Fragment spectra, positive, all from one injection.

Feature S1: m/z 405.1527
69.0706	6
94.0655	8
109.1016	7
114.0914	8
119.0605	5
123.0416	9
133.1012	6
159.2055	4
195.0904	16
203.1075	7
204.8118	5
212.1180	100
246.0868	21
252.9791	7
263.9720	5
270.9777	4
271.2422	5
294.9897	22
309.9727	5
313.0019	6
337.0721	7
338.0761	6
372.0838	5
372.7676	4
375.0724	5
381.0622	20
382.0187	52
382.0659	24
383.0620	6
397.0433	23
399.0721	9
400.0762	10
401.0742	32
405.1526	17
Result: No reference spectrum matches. No formula scored well. By mass alone: 133.1012 C10H13+, 114.0914 C6H12NO+, 109.1016 C8H13+, 94.0655 C6H8N+, 69.0706 C5H9+. Retention time: 4.3 min.

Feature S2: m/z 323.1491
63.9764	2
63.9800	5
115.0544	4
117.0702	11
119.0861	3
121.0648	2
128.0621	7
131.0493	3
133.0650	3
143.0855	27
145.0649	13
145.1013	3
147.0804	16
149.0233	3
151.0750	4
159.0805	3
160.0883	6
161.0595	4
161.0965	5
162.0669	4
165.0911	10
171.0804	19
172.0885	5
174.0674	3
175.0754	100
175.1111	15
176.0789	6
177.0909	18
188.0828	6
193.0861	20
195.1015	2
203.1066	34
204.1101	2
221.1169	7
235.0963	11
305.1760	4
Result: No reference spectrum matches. No formula scored well. By mass alone: 143.0855 C11H11+, 117.0702 C9H9+. Retention time: 4.2 min.

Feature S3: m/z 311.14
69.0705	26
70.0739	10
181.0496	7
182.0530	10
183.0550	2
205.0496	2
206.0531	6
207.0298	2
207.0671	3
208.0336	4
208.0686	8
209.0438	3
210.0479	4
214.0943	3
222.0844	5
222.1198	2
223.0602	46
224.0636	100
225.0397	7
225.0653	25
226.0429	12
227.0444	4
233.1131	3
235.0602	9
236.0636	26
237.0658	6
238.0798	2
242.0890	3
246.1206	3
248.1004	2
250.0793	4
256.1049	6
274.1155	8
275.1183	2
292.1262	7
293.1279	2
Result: Best ion formula, uncertain: C16H21O6+. The selected precursor is its M+2 isotope peak. Retention time: 4.3 min.

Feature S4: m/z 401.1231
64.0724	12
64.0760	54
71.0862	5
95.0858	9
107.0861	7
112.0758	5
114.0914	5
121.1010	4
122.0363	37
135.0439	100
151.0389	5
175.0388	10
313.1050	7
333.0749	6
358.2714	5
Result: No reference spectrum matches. No formula scored well. By mass alone: 114.0914 C6H12NO+, 112.0758 C6H10NO+, 107.0861 C8H11+, 95.0858 C7H11+. Retention time: 4.4 min.

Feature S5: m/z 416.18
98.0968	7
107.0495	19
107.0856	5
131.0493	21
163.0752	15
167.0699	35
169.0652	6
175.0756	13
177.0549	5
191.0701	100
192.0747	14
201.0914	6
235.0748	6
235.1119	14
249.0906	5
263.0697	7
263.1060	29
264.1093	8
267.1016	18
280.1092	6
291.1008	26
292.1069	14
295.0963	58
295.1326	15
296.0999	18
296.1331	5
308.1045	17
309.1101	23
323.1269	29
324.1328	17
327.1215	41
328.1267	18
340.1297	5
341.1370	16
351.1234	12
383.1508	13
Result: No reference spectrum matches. No formula scored well. By mass alone: 107.0856 C8H11+, 107.0495 C7H7O+, 98.0968 C6H12N+. Retention time: 4.4 min.

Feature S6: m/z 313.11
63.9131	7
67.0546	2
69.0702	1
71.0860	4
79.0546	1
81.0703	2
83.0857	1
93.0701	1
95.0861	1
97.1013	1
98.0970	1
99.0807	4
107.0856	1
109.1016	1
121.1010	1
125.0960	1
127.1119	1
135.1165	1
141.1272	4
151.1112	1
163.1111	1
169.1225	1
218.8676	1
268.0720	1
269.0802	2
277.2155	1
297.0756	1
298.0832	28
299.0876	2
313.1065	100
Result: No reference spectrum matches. No formula scored well. By mass alone: 99.0807 C6H11O+, 95.0861 C7H11+, 93.0701 C7H9+, 81.0703 C6H9+, 71.0860 C5H11+, 67.0546 C5H7+. Retention time: 4.1 min.

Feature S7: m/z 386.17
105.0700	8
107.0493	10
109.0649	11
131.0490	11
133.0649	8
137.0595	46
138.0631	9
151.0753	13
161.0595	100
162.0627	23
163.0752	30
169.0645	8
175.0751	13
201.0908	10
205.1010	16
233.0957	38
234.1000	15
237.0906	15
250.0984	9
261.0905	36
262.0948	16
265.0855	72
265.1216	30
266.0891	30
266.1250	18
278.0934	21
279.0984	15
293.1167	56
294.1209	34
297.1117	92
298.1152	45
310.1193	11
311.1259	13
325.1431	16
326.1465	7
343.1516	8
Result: Reads as metal adduct ion. Retention time: 4.4 min.

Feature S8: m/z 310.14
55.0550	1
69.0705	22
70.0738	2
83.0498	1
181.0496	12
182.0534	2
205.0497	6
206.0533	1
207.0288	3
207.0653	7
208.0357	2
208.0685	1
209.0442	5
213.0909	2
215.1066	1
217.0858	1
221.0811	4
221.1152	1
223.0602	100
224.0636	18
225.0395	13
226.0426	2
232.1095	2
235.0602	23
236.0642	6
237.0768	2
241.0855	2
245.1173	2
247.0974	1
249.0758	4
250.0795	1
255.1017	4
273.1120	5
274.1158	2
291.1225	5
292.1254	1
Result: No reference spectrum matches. No formula scored well. By mass alone: 69.0705 C5H9+. Retention time: 4.4 min.

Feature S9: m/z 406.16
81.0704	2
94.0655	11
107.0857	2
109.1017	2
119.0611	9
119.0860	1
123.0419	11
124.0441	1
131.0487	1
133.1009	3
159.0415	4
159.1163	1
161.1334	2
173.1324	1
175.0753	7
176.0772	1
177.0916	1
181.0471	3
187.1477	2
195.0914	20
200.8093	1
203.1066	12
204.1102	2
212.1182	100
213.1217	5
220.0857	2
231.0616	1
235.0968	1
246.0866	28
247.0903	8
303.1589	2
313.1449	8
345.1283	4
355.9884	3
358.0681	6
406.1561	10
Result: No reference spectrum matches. No formula scored well. By mass alone: 119.0611 C7H7N2+, 94.0655 C6H8N+. Retention time: 4.3 min.

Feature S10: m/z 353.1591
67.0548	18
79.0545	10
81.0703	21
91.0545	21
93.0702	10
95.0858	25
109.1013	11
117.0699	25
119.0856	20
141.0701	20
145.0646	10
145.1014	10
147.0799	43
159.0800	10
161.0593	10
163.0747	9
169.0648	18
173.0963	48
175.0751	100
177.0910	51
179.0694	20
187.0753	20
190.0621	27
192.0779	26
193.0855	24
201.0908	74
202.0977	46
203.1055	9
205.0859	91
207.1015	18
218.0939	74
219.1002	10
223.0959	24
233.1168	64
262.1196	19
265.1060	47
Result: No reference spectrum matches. No formula scored well. By mass alone: 145.1014 C11H13+, 141.0701 C11H9+, 119.0856 C9H11+, 117.0699 C9H9+, 109.1013 C8H13+, 95.0858 C7H11+, 93.0702 C7H9+, 91.0545 C7H7+, 81.0703 C6H9+, 79.0545 C6H7+, 67.0548 C5H7+. Often a marker: 91.0545 (benzyl or tropylium); isomers are possible. Retention time: 4.2 min.

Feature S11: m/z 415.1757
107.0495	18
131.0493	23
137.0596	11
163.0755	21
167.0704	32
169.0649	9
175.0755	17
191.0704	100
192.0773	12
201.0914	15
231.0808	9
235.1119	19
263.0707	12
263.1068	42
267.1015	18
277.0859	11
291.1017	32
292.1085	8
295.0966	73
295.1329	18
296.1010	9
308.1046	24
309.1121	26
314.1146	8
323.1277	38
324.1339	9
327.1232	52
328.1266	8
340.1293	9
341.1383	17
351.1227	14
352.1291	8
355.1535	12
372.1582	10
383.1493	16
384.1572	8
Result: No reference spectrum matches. No formula scored well. By mass alone: 107.0495 C7H7O+. Retention time: 4.3 min.

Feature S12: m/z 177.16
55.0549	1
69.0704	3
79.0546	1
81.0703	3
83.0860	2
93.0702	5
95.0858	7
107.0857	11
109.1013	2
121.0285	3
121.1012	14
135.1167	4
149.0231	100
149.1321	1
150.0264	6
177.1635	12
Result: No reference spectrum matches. No formula scored well. Retention time: 4.2 min.

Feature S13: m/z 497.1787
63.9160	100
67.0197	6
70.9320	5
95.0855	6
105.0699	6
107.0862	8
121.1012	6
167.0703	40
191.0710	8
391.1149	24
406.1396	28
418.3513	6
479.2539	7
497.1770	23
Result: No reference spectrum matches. No formula scored well. By mass alone: 107.0862 C8H11+, 105.0699 C8H9+, 95.0855 C7H11+. Retention time: 4.3 min.

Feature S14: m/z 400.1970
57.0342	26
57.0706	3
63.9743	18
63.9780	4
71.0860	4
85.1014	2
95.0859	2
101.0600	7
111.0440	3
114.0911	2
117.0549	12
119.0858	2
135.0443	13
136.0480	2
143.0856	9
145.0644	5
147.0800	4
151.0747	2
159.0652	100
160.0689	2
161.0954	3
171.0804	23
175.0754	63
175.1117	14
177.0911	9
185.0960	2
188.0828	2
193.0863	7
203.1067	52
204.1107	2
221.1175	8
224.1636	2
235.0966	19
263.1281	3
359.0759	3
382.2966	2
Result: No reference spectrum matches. No formula scored well. By mass alone: 143.0856 C11H11+, 117.0549 C5H9O3+, 101.0600 C5H9O2+, 57.0342 C3H5O+. Retention time: 4.3 min.

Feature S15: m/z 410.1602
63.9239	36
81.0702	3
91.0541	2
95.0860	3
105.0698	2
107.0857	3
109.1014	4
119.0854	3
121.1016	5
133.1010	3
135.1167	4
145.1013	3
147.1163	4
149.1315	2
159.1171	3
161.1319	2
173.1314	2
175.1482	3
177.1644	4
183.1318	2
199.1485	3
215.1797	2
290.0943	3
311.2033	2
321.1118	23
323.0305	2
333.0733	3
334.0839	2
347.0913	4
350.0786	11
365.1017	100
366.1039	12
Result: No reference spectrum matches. No formula scored well. Retention time: 4.4 min.

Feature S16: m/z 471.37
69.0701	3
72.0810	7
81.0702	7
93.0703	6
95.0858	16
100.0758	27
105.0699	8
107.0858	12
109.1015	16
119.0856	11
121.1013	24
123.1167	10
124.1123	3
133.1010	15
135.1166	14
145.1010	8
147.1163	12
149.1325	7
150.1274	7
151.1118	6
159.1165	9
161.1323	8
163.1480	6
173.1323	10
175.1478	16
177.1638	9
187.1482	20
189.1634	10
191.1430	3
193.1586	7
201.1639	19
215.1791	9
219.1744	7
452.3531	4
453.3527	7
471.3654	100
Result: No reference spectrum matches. No formula scored well. By mass alone: 173.1323 C13H17+, 163.1480 C12H19+, 161.1323 C12H17+, 159.1165 C12H15+, 151.1118 C10H15O+, 150.1274 C10H16N+, 149.1325 C11H17+, 147.1163 C11H15+, 145.1010 C11H13+, 133.1010 C10H13+, 124.1123 C8H14N+, 123.1167 C9H15+, 119.0856 C9H11+, 109.1015 C8H13+, 107.0858 C8H11+, 105.0699 C8H9+, 100.0758 C5H10NO+, 95.0858 C7H11+, 93.0703 C7H9+, 81.0702 C6H9+, 72.0810 C4H10N+, 69.0701 C5H9+. Retention time: 4.1 min.

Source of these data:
Species: Euphorbiaceae
Acquired on: Q-Exactive Plus
Preparation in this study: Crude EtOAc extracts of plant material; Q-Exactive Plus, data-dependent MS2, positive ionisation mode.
Method: Q-Exactive Plus, ddMS2, positive mode
Setting: New Caledonia
Extract: ethyl acetate
Material: plant crude extract
Data set: New Caledonian Euphorbiaceae part1
Repository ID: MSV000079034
